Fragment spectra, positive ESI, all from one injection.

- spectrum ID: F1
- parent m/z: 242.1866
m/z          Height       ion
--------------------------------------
242.187      100          C12H24N3O2+ precursor
225.159      98
84.081       62           C5H10N+
86.097       55           C5H12N+
141.102      35           C7H13N2O+
113.108      26           C6H13N2+
197.165      25           C11H21N2O+ (loss of CH3NO)
84.045       19           C4H6NO+
83.061       18           C4H7N2+
70.066       17           C4H8N+
224.091      17
129.102      16           C6H13N2O+
85.040       15           C3H5N2O+
197.129      14           C10H17N2O2+ (loss of C2H7N)
112.076      14           C6H10NO+
102.092      12           C5H12NO+
193.138      11
152.143      10           C10H18N+ (loss of C2H6N2O2)
178.086      9
69.071       9            C5H9+
113.035      9            C4H5N2O2+
169.097      8            C8H13N2O2+ (loss of C4H11N)
132.102      6            C6H14NO2+
67.055       6            C5H7+
72.081       5            C4H10N+
85.065       5            C5H9O+
95.050       5            C6H7O+
196.134      5            C11H18NO2+ (loss of CH6N2)
END
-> Likely formula C12H23N3O2 ([M+H]+, ion C12H24N3O2+). The spectrum may be mixed. tR 2.0 min. Energy setting: 40.
Candidates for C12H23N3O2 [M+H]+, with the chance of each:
  3-(4-aminobutyl)-6-(2-methylpropyl)piperazine-2,5-dione, CC(C)CC1NC(=O)C(CCCCN)NC1=O: 0.40
  3-(4-aminobutyl)-6-[(2S)-butan-2-yl]piperazine-2,5-dione, CCC(C)C1NC(=O)C(CCCCN)NC1=O (in silico): 0.10
  something else: 0.50

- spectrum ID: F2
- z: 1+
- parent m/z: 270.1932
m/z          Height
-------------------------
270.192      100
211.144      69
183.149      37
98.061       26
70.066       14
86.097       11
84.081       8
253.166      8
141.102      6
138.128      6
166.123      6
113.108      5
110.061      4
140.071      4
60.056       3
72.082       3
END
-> Tentative formulas, best first: C12H24N5O2+ (100% of fragment height). If right, neutral C12H23N5O2, [M+H]+. If C12H24N5O2+: fragments: 253.166 C12H21N4O2+, 211.144 C11H19N2O2+, 183.149 C10H19N2O+, 166.123 C10H16NO+, 141.102 C7H13N2O+, 140.071 C7H10NO2+, 138.128 C9H16N+, 113.108 C6H13N2+, 110.061 C6H8NO+, 98.061 C5H8NO+, 86.097 C5H12N+, 84.081 C5H10N+, 72.082 C4H10N+, 70.066 C4H8N+. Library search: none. tR 2.1 min. Energy setting: 40.

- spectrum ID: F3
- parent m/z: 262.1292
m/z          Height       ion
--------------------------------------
216.123      100          C10H18NO4+ (loss of CH2O2)
84.080       47
88.038       22
262.130      19           C11H20NO6+ precursor
130.086      18           C6H12NO2+
144.102      17           C7H14NO2+
98.095       16
86.096       11
84.043       10
84.085       7
70.064       7
244.136      6
102.090      6
72.080       5
198.132      5
56.049       5            C3H6N+
87.099       5
87.043       4
120.081      4            C8H10N+
END
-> Likely formula C11H19NO6 ([M+H]+, ion C11H20NO6+). A better scan would help confirm this. tR 2.1 min. Energy setting: 40.

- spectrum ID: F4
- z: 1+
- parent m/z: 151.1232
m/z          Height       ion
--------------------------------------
151.123      100          C9H15N2+ precursor
128.019      3
91.055       3            C7H7+ (loss of C2H8N2)
109.076      3            C6H9N2+ (loss of C3H6)
100.025      2
122.084      2            C7H10N2+•
123.081      2
107.050      2
105.070      2            C8H9+ (loss of CH6N2)
110.060      2
95.086       2            C7H11+ (loss of C2H4N2)
105.004      2
93.070       2            C7H9+ (loss of C2H6N2)
79.055       2            C6H7+ (loss of C3H8N2)
81.071       1            C6H9+ (loss of C3H6N2)
67.055       1            C5H7+ (loss of C4H8N2)
124.076      1
84.081       1            C5H10N+ (loss of C4H5N)
107.086      1            C8H11+ (loss of CH4N2)
134.060      1
95.050       1
123.092      1            C7H11N2+ (loss of C2H4)
106.066      1            C7H8N+ (loss of C2H7N)
108.081      1            C7H10N+ (loss of C2H5N)
109.065      1
110.084      1
86.993       1
80.050       1            C5H6N+ (loss of C4H9N)
END
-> Tentative composition C9H15N2+. tR 2.1 min. Energy setting: 40.

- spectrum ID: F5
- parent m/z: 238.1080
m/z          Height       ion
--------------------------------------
192.102      100          C11H14NO2+ (loss of CH2O2)
146.096      87           C10H12N+ (loss of C2H4O4)
72.081       31           C4H10N+
196.145      31
120.081      29           C8H10N+
84.081       24           C5H10N+
178.072      22
238.110      17           C12H16NO4+ precursor
119.073      13           C8H9N+•
105.070      12           C8H9+
179.154      12
109.077      12
70.066       12           C4H8N+
86.097       11           C5H12N+
89.060       11           C4H9O2+
132.081      10           C9H10N+
169.097      8
125.071      8
118.065      7            C8H8N+
103.055      6            C8H7+
123.092      6
137.107      6
129.070      6            C10H9+
176.143      6
179.118      5
192.079      5
91.055       4            C7H7+
129.102      4
END
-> Tentatively 2-[(2-methoxyacetyl)amino]-3-phenylpropanoic acid, COCC(=O)NC(Cc1ccccc1)C(=O)O or a related isomer (C12H15NO4, [M+H]+). Likely class: Carboxylic acids and derivatives. A better scan would help confirm this. The spectrum may be mixed. tR 2.1 min. Energy setting: 40.
Candidates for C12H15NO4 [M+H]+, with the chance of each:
  2-[(2-methoxyacetyl)amino]-3-phenylpropanoic acid, COCC(=O)NC(Cc1ccccc1)C(=O)O: 0.30
  N-lactoyl-phenylalanine, CC(O)C(=O)NC(Cc1ccccc1)C(=O)O: 0.04
  something else: 0.66

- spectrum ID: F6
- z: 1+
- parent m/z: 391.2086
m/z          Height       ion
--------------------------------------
355.186      100
230.139      94           C11H20NO4+
307.166      72           C16H23N2O4+ (loss of CH8O4)
116.071      33           C5H10NO2+
373.196      32
164.107      29           C10H14NO+
86.097       29           C5H12N+
212.128      23
391.207      19           C17H31N2O8+ precursor
70.066       19           C4H8N+
229.154      16
84.081       14           C5H10N+
98.097       12           C6H12N+
128.107      10           C7H14NO+
96.045       10           C5H6NO+
81.034       9            C5H5O+
69.071       8            C5H9+
194.118      8            C11H16NO2+
97.029       8            C5H5O2+
242.102      7
128.071      6            C6H10NO2+
337.177      6            C17H25N2O5+ (loss of 3 H2O)
248.150      6            C11H22NO5+
194.081      6            C10H12NO3+
356.188      6
138.055      5            C7H8NO2+
84.045       5            C4H6NO+
170.081      4            C8H12NO3+
END
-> Likely formula C17H30N2O8 ([M+H]+, ion C17H31N2O8+). tR 2.2 min. Energy setting: 40.
Candidates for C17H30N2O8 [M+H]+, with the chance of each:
  CC(C)CC(NCC(=O)C(O)C(O)C(O)CO)C(=O)N1CCCC1C(=O)O (in silico): 0.15
  something else: 0.85

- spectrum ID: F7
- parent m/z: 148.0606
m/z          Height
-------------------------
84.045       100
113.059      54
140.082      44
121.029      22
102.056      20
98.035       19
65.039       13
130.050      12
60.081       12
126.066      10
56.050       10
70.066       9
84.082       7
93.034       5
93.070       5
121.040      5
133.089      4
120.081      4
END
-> Composition C5H10NO4+; not identified further. Possibly formed in the source. tR 2.2 min. Energy setting: 40.

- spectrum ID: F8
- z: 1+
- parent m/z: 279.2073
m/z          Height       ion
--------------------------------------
84.081       100          C5H10N+
149.023      52
150.128      50           C10H16N+
279.206      48           C16H27N2O2+ precursor
130.086      20           C6H12NO2+
163.123      17           C10H15N2+
70.066       12           C4H8N+
100.076      11           C5H10NO+
120.081      10           C8H10N+
164.093      10
86.097       9            C5H12N+
57.071       6            C4H9+
72.082       5            C4H10N+
234.184      5
116.071      5            C5H10NO2+
67.055       5            C5H7+
END
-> Tentative composition C16H27N2O2+. Likely class: Carboxylic acids and derivatives. The spectrum may be mixed. tR 2.2 min. Energy setting: 40.

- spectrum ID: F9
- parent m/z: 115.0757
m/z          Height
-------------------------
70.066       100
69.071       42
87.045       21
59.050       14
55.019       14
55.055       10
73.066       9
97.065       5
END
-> Precursor loses CH2O2 to 69.071. Low-mass fragments fit 87.045 C4H7O2+, 73.066 C4H9O+, 70.066 C4H8N+, 69.071 C5H9+, 59.050 C3H7O+, 55.055 C4H7+, 55.019 C3H3O+. Formula: undetermined. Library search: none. The spectrum may be mixed. tR 2.2 min. Energy setting: 40.

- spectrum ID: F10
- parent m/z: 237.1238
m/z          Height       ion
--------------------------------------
120.081      100          C8H10N+
166.087      78           C9H12NO2+ (loss of C3H5NO)
192.102      39           C11H14NO2+ (loss of CH3NO)
132.081      29           C9H10N+
84.081       17           C5H10N+
237.125      17           C12H17N2O3+ precursor
137.107      14           C8H13N2+
86.097       12           C5H12N+
151.123      10           C9H15N2+ (loss of C3H2O3)
178.072      8
191.118      8            C11H15N2O+ (loss of CH2O2)
70.066       7            C4H8N+
72.081       7            C4H10N+
105.070      7            C8H9+
55.055       6            C4H7+
146.096      5            C10H12N+ (loss of C2H5NO3)
153.040      4
121.084      4
160.076      4            C10H10NO+ (loss of C2H7NO2)
END
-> Likely formula C12H16N2O3 ([M+H]+, ion C12H17N2O3+). Likely class: Carboxylic acids and derivatives. A better scan would help confirm this. tR 2.2 min. Energy setting: 40.
Candidates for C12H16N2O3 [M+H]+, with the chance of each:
  Ala-phe, CC(N)C(=O)NC(Cc1ccccc1)C(=O)O: 0.23
  beta-Ala-Phe, NCCC(=O)NC(Cc1ccccc1)C(=O)O: 0.05
  something else: 0.72

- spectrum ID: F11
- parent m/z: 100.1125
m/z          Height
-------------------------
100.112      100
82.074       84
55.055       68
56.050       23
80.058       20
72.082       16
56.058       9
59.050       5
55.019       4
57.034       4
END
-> Likely formula C6H13N ([M+H]+, ion C6H14N+). The spectrum may be mixed. tR 2.3 min. Energy setting: 40.

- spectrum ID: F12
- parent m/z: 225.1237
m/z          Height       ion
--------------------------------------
134.096      100          C9H12N+ (loss of C2H5NO3)
161.107      64           C10H13N2+ (loss of CH2O2 + H2O)
84.081       33           C5H10N+
126.055      26           C6H8NO2+ (loss of C5H9NO)
225.124      20           C11H17N2O3+ precursor
197.129      17           C10H17N2O2+ (loss of CO)
180.102      14
179.117      9
70.066       7            C4H8N+
130.086      6            C6H12NO2+ (loss of C5H5NO)
86.097       5            C5H12N+
135.100      4
END
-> Likely formula C11H16N2O3 ([M+H]+, ion C11H17N2O3+). tR 2.3 min. Energy setting: 40.
Candidates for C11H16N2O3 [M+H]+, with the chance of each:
  2-amino-6-(2-formylpyrrol-1-yl)hexanoic acid, NC(CCCCn1cccc1C=O)C(=O)O: 0.20
  O=CNC(CCCCn1cccc1)C(=O)O (in silico): 0.05
  something else: 0.75

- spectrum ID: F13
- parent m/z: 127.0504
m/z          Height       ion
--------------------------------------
127.050      100          C5H7N2O2+ precursor
110.024      57           C5H4NO2+ (loss of NH3)
109.029      23
84.045       20           C4H6NO+ (loss of HNCO)
109.040      15           C5H5N2O+ (loss of H2O)
53.039       14           C4H5+ (loss of CH2N2O2)
82.066       13
81.034       10
55.019       8            C3H3O+ (loss of C2H4N2O)
56.050       7            C3H6N+ (loss of C2HNO2)
82.029       6            C4H4NO+ (loss of CH3NO)
54.035       5            C3H4N+ (loss of C2H3NO2)
55.055       5            C4H7+ (loss of CN2O2)
58.066       5
81.070       4
71.050       4            C4H7O+ (loss of CN2O)
END
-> [M+H]+ of C5H6N2O2, probably Thymine, Cc1cnc(O)nc1O. The spectrum may be mixed. tR 2.4 min. Energy setting: 40.
Candidates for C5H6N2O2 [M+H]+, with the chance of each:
  Thymine, Cc1cnc(O)nc1O: 0.88
  something else: 0.12

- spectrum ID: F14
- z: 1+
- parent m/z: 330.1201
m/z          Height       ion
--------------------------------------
132.044      100          C8H6NO+
330.119      44           C15H16N5O4+ precursor
137.047      25           C5H5N4O+
244.108      20           C13H14N3O2+ (loss of C2H2N2O2)
70.066       19           C4H8N+
105.058      14           C7H7N+•
86.097       13
84.081       10           C5H10N+
72.081       7            C4H10N+
116.071      5            C5H10NO2+
216.114      5            C12H14N3O+
120.045      4            C7H6NO+
END
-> Likely formula C15H15N5O4 ([M+H]+, ion C15H16N5O4+). tR 2.5 min. Energy setting: 40.

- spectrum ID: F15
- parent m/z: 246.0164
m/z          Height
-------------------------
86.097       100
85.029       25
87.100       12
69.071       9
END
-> Composition C10H9KNO4+; not identified further. This ion alone may not settle the call. Some main peaks are unassigned, so the spectrum may be mixed. The spectrum may be mixed. tR 2.5 min. Energy setting: 40.

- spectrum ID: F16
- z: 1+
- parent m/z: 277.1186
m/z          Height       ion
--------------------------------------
118.069      100
70.066       84           C4H8N+
120.081      61           C8H10N+
231.112      24
84.045       22           C4H6NO+
259.108      20
61.011       20
188.071      17           C11H10NO2+ (loss of C3H7NO2)
146.060      14           C9H8NO+
277.118      8            C14H17N2O4+ precursor
186.092      7            C12H12NO+ (loss of C2H5NO3)
84.081       7            C5H10N+
86.097       6            C5H12N+
144.081      6            C10H10N+
132.081      5            C9H10N+
END
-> Composition C14H17N2O4+; not identified further. The spectrum may be mixed. tR 2.6 min. Energy setting: 40.

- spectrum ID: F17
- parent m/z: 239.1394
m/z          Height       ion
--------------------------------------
134.096      100          C9H12N+
194.118      84           C11H16NO2+ (loss of CH3NO)
221.129      77           C12H17N2O2+ (loss of H2O)
239.139      62           C12H19N2O3+ precursor
175.123      56           C11H15N2+ (loss of CH2O2 + H2O)
126.055      49           C6H8NO2+
84.081       42           C5H10N+
197.128      33
89.060       22
148.112      17           C10H14N+ (loss of C2H5NO3)
193.134      15           C11H17N2O+ (loss of CH2O2)
69.071       14           C5H9+
119.061      13           C7H7N2+
133.076      12           C8H9N2+
211.144      11           C11H19N2O2+ (loss of CO)
221.095      10
138.055      9            C7H8NO2+
107.061      9            C6H7N2+
176.107      8            C11H14NO+ (loss of CH5NO2)
133.086      8
130.086      8            C6H12NO2+
82.066       7            C5H8N+
70.066       6            C4H8N+
194.027      6
125.071      6            C6H9N2O+
193.097      6
152.071      5            C8H10NO2+ (loss of C4H9NO)
147.091      5
END
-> Likely formula C12H18N2O3 ([M+H]+, ion C12H19N2O3+). tR 2.6 min. Energy setting: 40.

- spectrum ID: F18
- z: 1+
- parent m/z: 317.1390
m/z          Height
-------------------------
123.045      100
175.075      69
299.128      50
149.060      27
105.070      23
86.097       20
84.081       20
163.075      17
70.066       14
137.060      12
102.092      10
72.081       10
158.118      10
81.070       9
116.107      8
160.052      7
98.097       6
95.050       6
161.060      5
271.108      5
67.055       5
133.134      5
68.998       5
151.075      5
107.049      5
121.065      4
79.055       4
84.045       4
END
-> Low-mass fragments fit 158.118 C8H16NO2+, 123.045 C7H7O2+, 116.107 C6H14NO+, 105.070 C8H9+, 102.092 C5H12NO+, 98.097 C6H12N+, 95.050 C6H7O+, 86.097 C5H12N+, 84.081 C5H10N+, 81.070 C6H9+, 72.081 C4H10N+, 70.066 C4H8N+. Formula: undetermined. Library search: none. tR 2.7 min. Energy setting: 40.

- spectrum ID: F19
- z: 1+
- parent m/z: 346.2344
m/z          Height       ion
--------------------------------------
187.144      100          C9H19N2O2+
86.097       70           C5H12N+
215.139      32           C10H19N2O3+
74.061       27           C3H8NO+
84.081       18           C5H10N+
101.071      18           C4H9N2O+
70.066       18           C4H8N+
142.123      12           C8H16NO+
84.045       12           C4H6NO+
56.050       12           C3H6N+
72.081       11           C4H10N+
69.071       9            C5H9+
114.055      8            C5H8NO2+
116.071      8            C5H10NO2+
160.061      7            C6H10NO4+
132.081      6            C9H10N+
146.096      6            C10H12N+
58.066       5            C3H8N+
120.081      5            C8H10N+
143.118      5            C7H15N2O+
132.102      4            C6H14NO2+
82.066       4            C5H8N+
130.065      4            C9H8N+
END
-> Tentatively Thr-Leu-Ile, CCC(C)C(NC(=O)C(CC(C)C)NC(=O)C(N)C(C)O)C(=O)O or a related isomer (C16H31N3O5, [M+H]+). Likely class: Polypeptides. tR 2.7 min. Energy setting: 40.
Candidates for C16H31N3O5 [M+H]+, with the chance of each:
  Thr-Ile-Ile, CCC(C)C(NC(=O)C(NC(=O)C(N)C(C)O)C(C)CC)C(=O)O: 0.13
  Thr-Ile-Leu, CCC(C)C(NC(=O)C(N)C(C)O)C(=O)NC(CC(C)C)C(=O)O: 0.07
  Thr-Leu-Ile, CCC(C)C(NC(=O)C(CC(C)C)NC(=O)C(N)C(C)O)C(=O)O: 0.05
  something else: 0.75

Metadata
Organism: Mus musculus
MS platform: ABI Sciex 5600 TripleTOF
Study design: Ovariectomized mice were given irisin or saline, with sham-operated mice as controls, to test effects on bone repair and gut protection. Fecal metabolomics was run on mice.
Run details: material: Feces; treatment: ovariectomy plus saline injection; chromatography: Reversed phase; ACQUITY UPLC BEH C18 (100 x 2.1mm,1.7um); sample source: feces
Title: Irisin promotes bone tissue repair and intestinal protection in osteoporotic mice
